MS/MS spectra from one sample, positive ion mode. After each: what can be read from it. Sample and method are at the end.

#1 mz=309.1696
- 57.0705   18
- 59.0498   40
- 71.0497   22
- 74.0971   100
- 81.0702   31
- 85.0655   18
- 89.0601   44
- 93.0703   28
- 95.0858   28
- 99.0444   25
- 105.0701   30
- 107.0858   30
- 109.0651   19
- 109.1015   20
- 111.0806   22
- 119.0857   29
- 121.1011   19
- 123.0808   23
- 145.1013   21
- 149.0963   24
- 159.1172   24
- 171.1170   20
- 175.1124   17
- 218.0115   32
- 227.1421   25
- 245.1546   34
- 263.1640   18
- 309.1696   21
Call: C17H25O5+; most likely C17H24O5 as [M+H]+. No structure assigned. Estimated probability 0.80. RT = 3.7 min.
Peaks: 57.0705 C4H9+; 59.0498 C3H7O+; 71.0497 C4H7O+; 81.0702 C6H9+; 85.0655 C5H9O+; 93.0703 C7H9+; 95.0858 C7H11+; 99.0444 C5H7O2+; 105.0701 C8H9+; 107.0858 C8H11+; 109.0651 C7H9O+; 109.1015 C8H13+; 111.0806 C7H11O+; 119.0857 C9H11+; 121.1011 C9H13+; 123.0808 C8H11O+; 145.1013 C11H13+; 149.0963 C10H13O+; 159.1172 C12H15+; 171.1170 C13H15+; 175.1124 C12H15O+; 245.1546 C16H21O2+ (loss of CH2O2 + H2O); 263.1640 C16H23O3+ (loss of CH2O2); 309.1696 precursor

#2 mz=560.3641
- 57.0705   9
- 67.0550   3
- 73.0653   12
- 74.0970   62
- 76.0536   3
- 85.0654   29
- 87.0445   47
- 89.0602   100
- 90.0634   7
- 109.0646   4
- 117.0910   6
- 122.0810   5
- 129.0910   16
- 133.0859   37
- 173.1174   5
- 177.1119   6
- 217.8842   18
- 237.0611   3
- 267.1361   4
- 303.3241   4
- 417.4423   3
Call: Candidate ion formulas, none certain: C25H54NO12+ (score 0.51, explains 72%). Under C25H54NO12+: assigned ions: 177.1119 C8H17O4+, 173.1174 C9H17O3+, 133.0859 C6H13O3+, 129.0910 C7H13O2+, 117.0910 C6H13O2+, 89.0602 C4H9O2+, 87.0445 C4H7O2+, 85.0654 C5H9O+, 73.0653 C4H9O+, 57.0705 C4H9+. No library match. RT = 3.8 min

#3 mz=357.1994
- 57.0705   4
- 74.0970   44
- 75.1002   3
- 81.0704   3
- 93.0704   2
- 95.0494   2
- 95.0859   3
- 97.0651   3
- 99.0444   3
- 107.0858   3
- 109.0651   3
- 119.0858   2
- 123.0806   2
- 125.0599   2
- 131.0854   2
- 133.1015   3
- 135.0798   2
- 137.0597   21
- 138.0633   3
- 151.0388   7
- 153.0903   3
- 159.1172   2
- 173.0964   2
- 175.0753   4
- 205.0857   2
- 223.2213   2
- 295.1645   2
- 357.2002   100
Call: By mass alone: 133.1015 C10H13+, 109.0651 C7H9O+, 107.0858 C8H11+, 99.0444 C5H7O2+, 97.0651 C6H9O+, 95.0859 C7H11+, 93.0704 C7H9+, 81.0704 C6H9+, 74.0970 C4H12N+. No formula scored well. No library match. RT = 3.7 min

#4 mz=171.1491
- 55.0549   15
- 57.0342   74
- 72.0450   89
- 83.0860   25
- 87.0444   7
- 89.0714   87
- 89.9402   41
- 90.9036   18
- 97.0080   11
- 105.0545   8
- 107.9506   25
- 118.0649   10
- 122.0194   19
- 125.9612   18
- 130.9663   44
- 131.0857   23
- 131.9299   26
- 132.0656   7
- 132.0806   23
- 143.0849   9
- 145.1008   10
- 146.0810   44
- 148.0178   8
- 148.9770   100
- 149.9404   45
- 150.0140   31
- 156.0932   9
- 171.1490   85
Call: C9H19N2O+; most likely C9H18N2O as [M+H]+. No structure assigned. Much of the strong signal is not assigned to this ion. RT = 3.6 min

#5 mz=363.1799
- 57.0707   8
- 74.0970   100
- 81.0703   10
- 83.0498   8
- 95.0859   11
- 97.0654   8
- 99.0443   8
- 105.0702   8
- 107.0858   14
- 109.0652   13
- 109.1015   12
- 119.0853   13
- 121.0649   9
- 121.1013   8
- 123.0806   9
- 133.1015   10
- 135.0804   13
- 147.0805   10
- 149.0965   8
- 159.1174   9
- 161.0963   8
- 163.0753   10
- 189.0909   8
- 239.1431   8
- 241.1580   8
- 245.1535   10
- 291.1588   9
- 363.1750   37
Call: C20H27O6+; most likely C20H26O6 as [M+H]+. No structure assigned. RT = 3.6 min

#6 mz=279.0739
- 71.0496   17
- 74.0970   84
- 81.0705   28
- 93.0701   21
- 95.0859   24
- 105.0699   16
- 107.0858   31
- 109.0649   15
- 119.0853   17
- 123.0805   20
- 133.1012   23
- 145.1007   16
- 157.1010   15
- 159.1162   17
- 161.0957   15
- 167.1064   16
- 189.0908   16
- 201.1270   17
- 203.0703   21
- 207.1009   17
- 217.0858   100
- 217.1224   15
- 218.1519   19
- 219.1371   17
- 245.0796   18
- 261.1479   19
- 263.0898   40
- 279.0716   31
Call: Best ion formula, uncertain: C14H12N2NaO3+. This ion alone may not settle the call. RT = 3.5 min

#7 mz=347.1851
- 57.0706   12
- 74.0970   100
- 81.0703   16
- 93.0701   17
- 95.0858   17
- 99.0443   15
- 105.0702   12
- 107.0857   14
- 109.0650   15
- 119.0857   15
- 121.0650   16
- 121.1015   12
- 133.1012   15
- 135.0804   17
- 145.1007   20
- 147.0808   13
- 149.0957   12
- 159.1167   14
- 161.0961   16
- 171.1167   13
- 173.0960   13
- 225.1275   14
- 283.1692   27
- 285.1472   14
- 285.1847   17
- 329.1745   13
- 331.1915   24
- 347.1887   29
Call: Composition C20H27O5+; not identified further. Estimated probability 1.00. RT = 3.6 min.
Peaks: 57.0706 C4H9+; 81.0703 C6H9+; 93.0701 C7H9+; 95.0858 C7H11+; 99.0443 C5H7O2+; 105.0702 C8H9+; 107.0857 C8H11+; 109.0650 C7H9O+; 119.0857 C9H11+; 121.0650 C8H9O+; 121.1015 C9H13+; 133.1012 C10H13+; 135.0804 C9H11O+; 145.1007 C11H13+; 147.0808 C10H11O+; 149.0957 C10H13O+; 159.1167 C12H15+; 161.0961 C11H13O+; 171.1167 C13H15+; 173.0960 C12H13O+; 225.1275 C16H17O+; 283.1692 C19H23O2+ (loss of CH2O2 + H2O); 285.1847 C19H25O2+ (loss of CH2O3); 347.1887 precursor

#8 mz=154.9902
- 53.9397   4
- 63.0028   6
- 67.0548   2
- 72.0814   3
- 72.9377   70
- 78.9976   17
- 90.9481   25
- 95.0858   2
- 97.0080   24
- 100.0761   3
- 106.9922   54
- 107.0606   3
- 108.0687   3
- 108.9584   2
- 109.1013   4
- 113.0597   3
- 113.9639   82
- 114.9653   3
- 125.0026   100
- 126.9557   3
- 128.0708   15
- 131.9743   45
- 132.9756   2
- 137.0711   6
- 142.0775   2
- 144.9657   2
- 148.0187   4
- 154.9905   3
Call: Probably not a sample metabolite as such: iron adduct ion, FeC4H7N2O+. Estimated probability 0.90. RT = 3.5 min

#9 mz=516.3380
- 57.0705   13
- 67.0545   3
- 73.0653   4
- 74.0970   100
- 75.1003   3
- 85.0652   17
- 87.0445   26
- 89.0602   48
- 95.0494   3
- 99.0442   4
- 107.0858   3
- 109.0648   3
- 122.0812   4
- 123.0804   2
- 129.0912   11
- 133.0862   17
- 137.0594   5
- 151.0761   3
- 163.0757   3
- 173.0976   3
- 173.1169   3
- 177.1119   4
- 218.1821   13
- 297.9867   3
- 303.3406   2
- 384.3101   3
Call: By mass alone: 133.0862 C6H13O3+, 129.0912 C7H13O2+, 89.0602 C4H9O2+, 87.0445 C4H7O2+, 85.0652 C5H9O+, 74.0970 C4H12N+. Often a marker: 133.0862 (polyethylene glycol unit), 89.0602 (polyethylene glycol unit); isomers are possible. Candidate ion formulas, none certain: C23H50NO11+ (score 0.45, explains 74%). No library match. RT = 3.6 min

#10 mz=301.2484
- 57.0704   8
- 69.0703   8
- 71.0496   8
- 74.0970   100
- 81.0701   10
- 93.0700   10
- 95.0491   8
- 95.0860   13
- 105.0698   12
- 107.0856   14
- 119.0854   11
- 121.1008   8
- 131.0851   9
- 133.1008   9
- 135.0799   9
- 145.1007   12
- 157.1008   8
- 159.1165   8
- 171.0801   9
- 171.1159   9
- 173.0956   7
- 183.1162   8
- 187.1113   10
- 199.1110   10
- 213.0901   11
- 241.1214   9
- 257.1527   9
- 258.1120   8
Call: Best ion formula, uncertain: C16H33N2O3+. This ion alone may not settle the call. Estimated probability 0.53. RT = 3.6 min.
Peaks: 57.0704 C4H9+; 69.0703 C5H9+; 71.0496 C4H7O+; 74.0970 C4H12N+; 81.0701 C6H9+; 93.0700 C7H9+; 95.0491 C6H7O+; 95.0860 C7H11+; 105.0698 C8H9+; 107.0856 C8H11+; 119.0854 C9H11+; 121.1008 C9H13+; 131.0851 C10H11+; 133.1008 C10H13+; 135.0799 C9H11O+; 145.1007 C11H13+; 157.1008 C12H13+; 159.1165 C12H15+

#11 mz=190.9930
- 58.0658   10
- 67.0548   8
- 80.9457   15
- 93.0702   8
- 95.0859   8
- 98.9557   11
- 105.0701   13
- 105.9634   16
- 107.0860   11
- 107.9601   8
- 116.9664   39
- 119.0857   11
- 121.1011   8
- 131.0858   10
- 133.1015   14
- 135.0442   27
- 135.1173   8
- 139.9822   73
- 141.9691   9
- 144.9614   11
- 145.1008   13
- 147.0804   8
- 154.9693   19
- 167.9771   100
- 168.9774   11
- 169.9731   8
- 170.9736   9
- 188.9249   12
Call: Likely inorganic or metal-containing ion. Estimated probability 0.80. RT = 3.5 min

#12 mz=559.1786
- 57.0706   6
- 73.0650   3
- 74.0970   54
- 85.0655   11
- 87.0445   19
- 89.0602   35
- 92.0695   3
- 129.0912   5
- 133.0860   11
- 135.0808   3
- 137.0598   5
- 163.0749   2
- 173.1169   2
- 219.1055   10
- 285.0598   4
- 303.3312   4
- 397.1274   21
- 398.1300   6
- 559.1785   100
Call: Mass differences fit C6H10O5 to 397.1274. By mass alone: 133.0860 C6H13O3+, 129.0912 C7H13O2+, 89.0602 C4H9O2+, 87.0445 C4H7O2+, 85.0655 C5H9O+, 74.0970 C4H12N+, 73.0650 C4H9O+. Often a marker: 133.0860 (polyethylene glycol unit), 89.0602 (polyethylene glycol unit); isomers are possible. No formula scored well. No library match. RT = 3.7 min

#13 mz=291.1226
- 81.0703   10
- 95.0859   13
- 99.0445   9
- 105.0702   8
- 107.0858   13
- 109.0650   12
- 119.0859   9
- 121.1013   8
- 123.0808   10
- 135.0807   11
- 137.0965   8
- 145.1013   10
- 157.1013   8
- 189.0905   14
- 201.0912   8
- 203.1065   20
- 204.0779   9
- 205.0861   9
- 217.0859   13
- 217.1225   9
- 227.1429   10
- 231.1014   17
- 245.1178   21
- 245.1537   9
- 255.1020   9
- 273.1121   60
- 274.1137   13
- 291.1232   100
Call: C16H19O5+; most likely C16H18O5 as [M+H]+. No structure assigned. Estimated probability 0.80. RT = 3.7 min.
Peaks: 81.0703 C6H9+; 95.0859 C7H11+; 99.0445 C5H7O2+; 105.0702 C8H9+; 107.0858 C8H11+; 109.0650 C7H9O+; 119.0859 C9H11+; 121.1013 C9H13+; 123.0808 C8H11O+; 135.0807 C9H11O+; 137.0965 C9H13O+; 145.1013 C11H13+; 157.1013 C12H13+; 201.0912 C13H13O2+ (loss of C3H6O3); 203.1065 C13H15O2+ (loss of C3H4O3); 204.0779 C12H12O3+•; 205.0861 C12H13O3+ (loss of C4H6O2); 217.0859 C13H13O3+ (loss of C3H6O2); 217.1225 C14H17O2+ (loss of C2H2O3); 231.1014 C14H15O3+ (loss of C2H4O2); 245.1178 C15H17O3+ (loss of CH2O2); 255.1020 C16H15O3+ (loss of 2 H2O); 273.1121 C16H17O4+ (loss of H2O); 291.1232 precursor

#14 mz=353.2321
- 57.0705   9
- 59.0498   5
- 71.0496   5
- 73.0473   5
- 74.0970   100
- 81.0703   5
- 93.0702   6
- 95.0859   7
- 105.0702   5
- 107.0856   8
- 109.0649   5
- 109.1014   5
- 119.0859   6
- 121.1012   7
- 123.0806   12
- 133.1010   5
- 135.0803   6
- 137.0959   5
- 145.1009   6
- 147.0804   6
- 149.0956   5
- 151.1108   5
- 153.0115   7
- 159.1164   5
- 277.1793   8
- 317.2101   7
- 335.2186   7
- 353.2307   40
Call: C20H33O5+; most likely C20H32O5 as [M+H]+. No structure assigned. Much of the strong signal is not assigned to this ion. RT = 3.8 min

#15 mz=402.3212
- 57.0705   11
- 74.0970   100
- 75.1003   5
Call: Best ion formula, uncertain: C22H44NO5+. Estimated probability 0.51. RT = 3.8 min.
Peaks: 57.0705 C4H9+; 74.0970 C4H12N+

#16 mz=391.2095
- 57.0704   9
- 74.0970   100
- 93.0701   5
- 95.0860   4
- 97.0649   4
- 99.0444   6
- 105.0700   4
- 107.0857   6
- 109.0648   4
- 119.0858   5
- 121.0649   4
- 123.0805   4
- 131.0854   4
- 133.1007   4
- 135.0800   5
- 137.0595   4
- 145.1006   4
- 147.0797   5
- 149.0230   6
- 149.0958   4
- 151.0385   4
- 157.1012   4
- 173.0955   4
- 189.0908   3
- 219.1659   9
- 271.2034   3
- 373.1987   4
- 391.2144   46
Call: C20H32NaO6+; most likely C20H32O6 as [M+Na]+. No structure assigned. Much of the strong signal is not assigned to this ion. RT = 3.7 min

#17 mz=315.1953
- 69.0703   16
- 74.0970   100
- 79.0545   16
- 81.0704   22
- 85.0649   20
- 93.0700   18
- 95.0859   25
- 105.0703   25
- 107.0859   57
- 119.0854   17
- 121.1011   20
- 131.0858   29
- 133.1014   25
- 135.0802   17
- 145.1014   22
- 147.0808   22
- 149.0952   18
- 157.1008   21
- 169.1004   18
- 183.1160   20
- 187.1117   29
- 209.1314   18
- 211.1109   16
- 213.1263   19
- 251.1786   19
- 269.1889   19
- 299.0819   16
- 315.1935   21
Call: Composition C20H27O3+; not identified further. Estimated probability 0.99. RT = 3.5 min.
Peaks: 69.0703 C5H9+; 79.0545 C6H7+; 81.0704 C6H9+; 85.0649 C5H9O+; 93.0700 C7H9+; 95.0859 C7H11+; 105.0703 C8H9+; 107.0859 C8H11+; 119.0854 C9H11+; 121.1011 C9H13+; 131.0858 C10H11+; 133.1014 C10H13+; 135.0802 C9H11O+; 145.1014 C11H13+; 147.0808 C10H11O+; 157.1008 C12H13+; 187.1117 C13H15O+; 315.1935 precursor

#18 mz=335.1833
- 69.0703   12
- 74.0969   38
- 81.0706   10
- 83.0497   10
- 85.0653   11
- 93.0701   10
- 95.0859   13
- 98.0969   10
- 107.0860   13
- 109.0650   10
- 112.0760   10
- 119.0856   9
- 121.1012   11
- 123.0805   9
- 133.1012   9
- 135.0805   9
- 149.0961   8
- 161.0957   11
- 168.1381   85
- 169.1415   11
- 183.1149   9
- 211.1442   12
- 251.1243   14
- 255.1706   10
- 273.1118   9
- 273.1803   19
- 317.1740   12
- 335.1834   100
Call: Mass differences fit H2O to 317.1740. By mass alone: 149.0961 C10H13O+, 135.0805 C9H11O+, 133.1012 C10H13+, 123.0805 C8H11O+, 121.1012 C9H13+, 119.0856 C9H11+, 112.0760 C6H10NO+, 109.0650 C7H9O+, 107.0860 C8H11+, 98.0969 C6H12N+, 95.0859 C7H11+, 93.0701 C7H9+, 85.0653 C5H9O+, 83.0497 C5H7O+, 74.0969 C4H12N+, 69.0703 C5H9+. No formula scored well. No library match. RT = 3.7 min

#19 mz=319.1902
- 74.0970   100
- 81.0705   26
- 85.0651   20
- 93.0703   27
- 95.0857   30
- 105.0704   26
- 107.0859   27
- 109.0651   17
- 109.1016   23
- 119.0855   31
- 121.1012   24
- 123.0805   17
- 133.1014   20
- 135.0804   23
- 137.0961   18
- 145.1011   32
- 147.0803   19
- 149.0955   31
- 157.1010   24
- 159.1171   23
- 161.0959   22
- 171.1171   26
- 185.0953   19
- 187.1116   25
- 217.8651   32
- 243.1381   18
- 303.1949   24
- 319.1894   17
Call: Composition C19H27O4+; not identified further. Estimated probability 1.00. RT = 3.7 min.
Peaks: 81.0705 C6H9+; 85.0651 C5H9O+; 93.0703 C7H9+; 95.0857 C7H11+; 105.0704 C8H9+; 107.0859 C8H11+; 109.0651 C7H9O+; 109.1016 C8H13+; 119.0855 C9H11+; 121.1012 C9H13+; 123.0805 C8H11O+; 133.1014 C10H13+; 135.0804 C9H11O+; 137.0961 C9H13O+; 145.1011 C11H13+; 147.0803 C10H11O+; 149.0955 C10H13O+; 157.1010 C12H13+; 159.1171 C12H15+; 161.0959 C11H13O+; 171.1171 C13H15+; 187.1116 C13H15O+; 243.1381 C16H19O2+ (loss of C3H8O2); 319.1894 precursor

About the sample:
Source given for the study: environmental samples
Mass spectrometer: Q Exactive HF
Preparation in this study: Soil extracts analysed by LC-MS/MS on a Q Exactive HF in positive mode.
Setting: forest
Method: positive mode LC-MS/MS, Q Exactive HF
Material: forest soil
Title: Tuebingen Forest Soil Meta-Metabolome
